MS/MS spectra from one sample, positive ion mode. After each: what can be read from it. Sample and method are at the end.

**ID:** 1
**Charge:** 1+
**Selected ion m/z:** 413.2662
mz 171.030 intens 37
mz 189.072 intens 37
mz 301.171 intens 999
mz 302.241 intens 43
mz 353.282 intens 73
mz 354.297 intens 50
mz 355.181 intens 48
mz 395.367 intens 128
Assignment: C24H38NaO4+; most likely C24H38O4 as [M+Na]+. No structure assigned. Retention 27.5 min.

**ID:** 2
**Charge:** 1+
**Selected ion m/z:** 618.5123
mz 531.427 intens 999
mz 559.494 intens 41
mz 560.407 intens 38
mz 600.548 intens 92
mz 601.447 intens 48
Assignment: Formula candidates: C38H68NO5+ (41% of fragment height). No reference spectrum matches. Retention 16.5 min.

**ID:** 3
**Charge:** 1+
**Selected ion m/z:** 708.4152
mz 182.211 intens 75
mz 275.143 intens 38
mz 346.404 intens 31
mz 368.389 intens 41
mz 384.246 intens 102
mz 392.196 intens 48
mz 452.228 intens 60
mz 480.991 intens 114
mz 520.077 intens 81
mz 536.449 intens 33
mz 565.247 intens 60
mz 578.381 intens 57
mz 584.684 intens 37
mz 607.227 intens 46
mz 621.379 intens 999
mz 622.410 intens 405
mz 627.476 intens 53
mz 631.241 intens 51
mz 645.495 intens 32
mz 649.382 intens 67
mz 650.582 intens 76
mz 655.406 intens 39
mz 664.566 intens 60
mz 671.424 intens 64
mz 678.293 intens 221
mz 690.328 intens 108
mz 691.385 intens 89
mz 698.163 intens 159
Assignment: No formula scored well. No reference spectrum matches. Retention 12.1 min.

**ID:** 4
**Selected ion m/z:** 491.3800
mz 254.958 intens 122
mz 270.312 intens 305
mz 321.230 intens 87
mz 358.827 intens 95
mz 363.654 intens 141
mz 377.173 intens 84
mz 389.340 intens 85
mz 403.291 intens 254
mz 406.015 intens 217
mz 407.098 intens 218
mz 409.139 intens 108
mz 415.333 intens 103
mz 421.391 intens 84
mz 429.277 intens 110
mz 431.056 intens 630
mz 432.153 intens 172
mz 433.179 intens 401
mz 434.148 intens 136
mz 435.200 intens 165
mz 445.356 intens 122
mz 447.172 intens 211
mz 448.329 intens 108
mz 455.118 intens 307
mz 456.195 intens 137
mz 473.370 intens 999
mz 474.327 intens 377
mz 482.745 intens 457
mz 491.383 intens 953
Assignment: Mass differences fit H2O to 473.370. No formula scored well. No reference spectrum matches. Retention 14.1 min.

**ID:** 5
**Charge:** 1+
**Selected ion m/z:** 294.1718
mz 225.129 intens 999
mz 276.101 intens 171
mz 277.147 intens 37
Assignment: Formula candidates: C16H24NO4+ (43% of fragment height); C16H25ClN3+ (52% of fragment height). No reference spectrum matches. Retention 2.9 min.

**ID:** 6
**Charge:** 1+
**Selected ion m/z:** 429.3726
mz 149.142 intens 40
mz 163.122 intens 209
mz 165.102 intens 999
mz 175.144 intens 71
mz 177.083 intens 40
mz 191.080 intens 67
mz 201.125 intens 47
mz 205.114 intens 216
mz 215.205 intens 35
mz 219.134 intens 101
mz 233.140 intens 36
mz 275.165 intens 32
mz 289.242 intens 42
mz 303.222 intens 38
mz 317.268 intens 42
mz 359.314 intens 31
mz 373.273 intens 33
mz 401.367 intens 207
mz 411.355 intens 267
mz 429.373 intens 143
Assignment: Ion formula C29H49O2+; adduct and structure open. This scan alone may not settle the call. Much of the strong signal is not assigned to this ion. Retention 20.6 min.

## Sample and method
Organism: Homo sapiens
Acquired on: LTQ Velos ETD
This injection: material: cerebrospinal fluid; method: LC-MS/MS lipidomics, positive mode; clinical group: reference population, no known metabolic disease
Title: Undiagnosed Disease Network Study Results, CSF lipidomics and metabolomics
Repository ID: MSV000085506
